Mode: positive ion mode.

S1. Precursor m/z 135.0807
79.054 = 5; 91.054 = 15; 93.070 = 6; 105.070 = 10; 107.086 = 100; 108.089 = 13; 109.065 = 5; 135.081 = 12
C9H11O+; most likely C9H10O as [M+H]+. No structure assigned. Likely class: Benzene and substituted derivatives. It comes off at 4.2 min.
Ranked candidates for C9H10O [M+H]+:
3,4-Dimethylbenzaldehyde, Cc1ccc(C=O)cc1C (15%)
2,4-Dimethylbenzaldehyde, Cc1ccc(C=O)c(C)c1 (7%)
3,5-Dimethylbenzaldehyde, Cc1cc(C)cc(C=O)c1 (4%)
not listed (74%)
Assigned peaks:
79.054 C6H7+ (C3H4O lost)
91.054 C7H7+ (C2H4O lost)
93.070 C7H9+ (C2H2O lost)
105.070 C8H9+ (CH2O lost)
107.086 C8H11+ (CO lost)
109.065 C7H9O+ (C2H2 lost)
135.081 precursor

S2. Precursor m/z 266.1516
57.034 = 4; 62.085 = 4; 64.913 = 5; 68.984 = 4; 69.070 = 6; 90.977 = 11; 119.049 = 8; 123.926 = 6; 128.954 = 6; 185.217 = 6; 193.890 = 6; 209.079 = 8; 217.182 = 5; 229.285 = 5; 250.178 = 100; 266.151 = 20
Best ion formula, uncertain: C13H25KNO2+. Another ion of the same compound would help confirm this. Some main peaks are unassigned, so the spectrum may be mixed. It comes off at 4.2 min.

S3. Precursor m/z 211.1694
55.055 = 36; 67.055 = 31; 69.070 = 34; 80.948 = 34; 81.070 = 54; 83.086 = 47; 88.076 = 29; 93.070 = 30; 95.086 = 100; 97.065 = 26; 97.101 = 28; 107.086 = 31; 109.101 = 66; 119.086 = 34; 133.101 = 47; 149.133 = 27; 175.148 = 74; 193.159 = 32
Likely the lipid FA 13:1;O (C13H24O3, [M+H-H2O]+). It comes off at 4.2 min.
Assigned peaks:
55.055 C4H7+
67.055 C5H7+
69.070 C5H9+
81.070 C6H9+
83.086 C6H11+
93.070 C7H9+
95.086 C7H11+
97.065 C6H9O+
97.101 C7H13+
107.086 C8H11+
109.101 C8H13+
133.101 C10H13+ (C3H10O2 lost)
149.133 C11H17+ (C2H6O2 lost)
175.148 C13H19+ (2 H2O lost)
193.159 C13H21O+ (H2O lost)

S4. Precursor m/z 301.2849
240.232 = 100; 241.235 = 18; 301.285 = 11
[M+H]+ of C17H36N2O2; probably lauramidopropyl dimethylamine oxide, CCCCCCCCCCCC(=O)NCCC[N+](C)(C)[O-] or a near isomer. Likely class: Fatty Acyls. It comes off at 4.2 min.
Ranked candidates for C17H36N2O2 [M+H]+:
lauramidopropyl dimethylamine oxide, CCCCCCCCCCCC(=O)NCCC[N+](C)(C)[O-] (76%)
not listed (24%)
Assigned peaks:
240.232 C15H30NO+ (C2H7NO lost)
301.285 precursor

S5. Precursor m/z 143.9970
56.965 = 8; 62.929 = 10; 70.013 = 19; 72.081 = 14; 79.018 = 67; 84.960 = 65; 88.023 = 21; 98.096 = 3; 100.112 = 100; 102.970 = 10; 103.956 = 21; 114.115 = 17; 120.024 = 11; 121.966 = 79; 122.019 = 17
Low-mass fragments fit 79.018 C5H3O+. It comes off at 4.2 min.

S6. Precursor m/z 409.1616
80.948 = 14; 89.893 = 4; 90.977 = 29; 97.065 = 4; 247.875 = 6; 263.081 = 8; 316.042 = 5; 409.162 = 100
Ion formula C22H26NaO6+; adduct and structure open. A better scan would help confirm this. It comes off at 4.2 min.

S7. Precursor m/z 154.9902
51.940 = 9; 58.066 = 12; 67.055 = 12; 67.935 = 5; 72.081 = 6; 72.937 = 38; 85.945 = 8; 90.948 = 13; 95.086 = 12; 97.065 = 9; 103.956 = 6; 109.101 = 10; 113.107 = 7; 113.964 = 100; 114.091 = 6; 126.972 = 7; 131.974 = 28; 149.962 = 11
Reads as inorganic or metal-containing ion. It comes off at 4.3 min.

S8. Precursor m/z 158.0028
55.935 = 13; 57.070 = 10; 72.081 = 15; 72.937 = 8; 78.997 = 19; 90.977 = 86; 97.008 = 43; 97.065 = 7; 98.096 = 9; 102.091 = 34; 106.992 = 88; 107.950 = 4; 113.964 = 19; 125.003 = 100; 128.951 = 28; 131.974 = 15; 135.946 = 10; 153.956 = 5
No confident match or formula. It comes off at 4.3 min.

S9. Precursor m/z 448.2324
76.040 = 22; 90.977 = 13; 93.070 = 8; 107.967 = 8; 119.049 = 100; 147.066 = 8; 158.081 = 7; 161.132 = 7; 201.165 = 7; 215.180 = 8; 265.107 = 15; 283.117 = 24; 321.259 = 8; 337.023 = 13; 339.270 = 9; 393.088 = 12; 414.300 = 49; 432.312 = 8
Low-mass fragments fit 161.132 C12H17+, 158.081 C7H12NO3+, 147.066 C6H11O4+, 93.070 C7H9+, 76.040 C2H6NO2+. It comes off at 4.3 min.

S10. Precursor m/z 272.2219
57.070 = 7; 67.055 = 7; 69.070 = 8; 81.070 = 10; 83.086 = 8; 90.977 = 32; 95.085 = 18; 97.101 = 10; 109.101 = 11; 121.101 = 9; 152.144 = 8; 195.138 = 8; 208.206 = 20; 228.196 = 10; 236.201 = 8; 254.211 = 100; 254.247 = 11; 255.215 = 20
C15H30NO3+; most likely C15H29NO3 as [M+H]+. No structure assigned. It comes off at 4.3 min.
Assigned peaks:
57.070 C4H9+
67.055 C5H7+
69.070 C5H9+
81.070 C6H9+
83.086 C6H11+
95.085 C7H11+
97.101 C7H13+
109.101 C8H13+
121.101 C9H13+
152.144 C10H18N+
195.138 C12H19O2+ (C3H11NO lost)
208.206 C14H26N+ (CH2O2 + H2O lost)
228.196 C13H26NO2+ (C2H4O lost)
236.201 C15H26NO+ (2 H2O lost)
254.211 C15H28NO2+ (H2O lost)

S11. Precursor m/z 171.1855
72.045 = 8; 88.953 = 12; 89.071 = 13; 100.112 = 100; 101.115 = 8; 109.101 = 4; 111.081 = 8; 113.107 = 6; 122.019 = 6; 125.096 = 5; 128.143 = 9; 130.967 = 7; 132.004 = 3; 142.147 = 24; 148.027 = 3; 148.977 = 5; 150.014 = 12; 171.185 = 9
C10H23N2+; most likely C10H22N2 as [M+H]+. No structure assigned. It comes off at 4.4 min.
Ranked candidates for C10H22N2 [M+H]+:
N,N,N',N'-tetraethylethene-1,2-diamine, CCN(C=CN(CC)CC)CC (17%)
not listed (83%)
Assigned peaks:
100.112 C6H14N+ (C4H9N lost)
113.107 C6H13N2+ (C4H10 lost)
128.143 C8H18N+ (C2H5N lost)
171.185 precursor

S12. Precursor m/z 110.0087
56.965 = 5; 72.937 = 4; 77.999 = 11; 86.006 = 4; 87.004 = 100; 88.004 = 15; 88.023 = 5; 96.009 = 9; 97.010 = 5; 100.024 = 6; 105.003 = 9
Likely magnesium adduct ion: MgC3H4NO2+. It comes off at 4.4 min.

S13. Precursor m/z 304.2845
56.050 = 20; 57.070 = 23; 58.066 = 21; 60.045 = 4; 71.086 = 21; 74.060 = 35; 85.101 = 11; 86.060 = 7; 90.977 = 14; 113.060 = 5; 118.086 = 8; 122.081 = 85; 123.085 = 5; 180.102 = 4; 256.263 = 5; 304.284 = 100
[M+H]+ of C17H37NO3; a weak lead is N,N-bis(2-hydroxyethyl)tridecan-1-amine oxide, CCCCCCCCCCCCC[N+]([O-])(CCO)CCO or something close to it. It comes off at 4.4 min.
Ranked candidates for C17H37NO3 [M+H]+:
N,N-bis(2-hydroxyethyl)tridecan-1-amine oxide, CCCCCCCCCCCCC[N+]([O-])(CCO)CCO (51%)
CCCCCCCCCCCC(C)[N+]([O-])(CCO)CCO (in silico) (3%)
not listed (46%)
Assigned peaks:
56.050 C3H6N+
57.070 C4H9+
58.066 C3H8N+
60.045 C2H6NO+
71.086 C5H11+
74.060 C3H8NO+
85.101 C6H13+
86.060 C4H8NO+
113.060 C6H9O2+
118.086 C5H12NO2+
122.081 C4H12NO3+
256.263 C16H34NO+ (CH4O2 lost)
304.284 precursor

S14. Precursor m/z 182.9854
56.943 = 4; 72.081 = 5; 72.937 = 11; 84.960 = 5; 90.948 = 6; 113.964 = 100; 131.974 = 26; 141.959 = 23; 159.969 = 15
Reads as inorganic or metal-containing ion. It comes off at 4.4 min.

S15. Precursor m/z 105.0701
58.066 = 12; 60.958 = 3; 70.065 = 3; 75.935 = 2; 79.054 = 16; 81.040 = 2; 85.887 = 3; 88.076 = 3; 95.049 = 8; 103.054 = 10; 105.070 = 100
Low-mass fragments fit 103.054 C8H7+, 79.054 C6H7+. It comes off at 4.5 min.

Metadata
Source: Homo sapiens
MS platform: Q Exactive
Study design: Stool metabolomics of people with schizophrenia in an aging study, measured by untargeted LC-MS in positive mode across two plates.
Material: stool
Method: positive mode, Q Exactive
Clinical group: schizophrenia
Dataset: Schizophrenia and aging study
